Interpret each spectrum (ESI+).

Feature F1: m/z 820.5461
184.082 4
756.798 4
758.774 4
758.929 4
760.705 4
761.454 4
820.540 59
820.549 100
Tentatively the lipid PC 36:4;O (C44H80NO9P, [M+Na]+). It comes off at 6.2 min.

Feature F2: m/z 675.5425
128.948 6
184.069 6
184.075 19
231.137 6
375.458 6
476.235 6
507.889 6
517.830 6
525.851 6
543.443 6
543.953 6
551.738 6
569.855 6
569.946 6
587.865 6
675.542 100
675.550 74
C37H76N2O6P+; most likely C37H75N2O6P as [M+H]+. No structure assigned. It comes off at 7.3 min.

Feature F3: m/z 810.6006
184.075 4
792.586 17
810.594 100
Ion formula probably C46H85NO8P+. (p = 0.59). It comes off at 6.5 min.
Peak formulas, by exact mass: 792.586 = C46H83NO7P+ (H2O lost) | 810.594 = precursor

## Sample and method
Species: Homo sapiens
Preparation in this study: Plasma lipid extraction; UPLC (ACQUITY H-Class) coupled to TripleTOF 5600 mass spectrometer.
Clinical group: cervical intraepithelial neoplasia grade 1
Material: plasma
Title: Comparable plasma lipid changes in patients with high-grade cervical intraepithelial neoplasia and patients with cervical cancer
Tags: Cervical cancer, Lipid metabolism
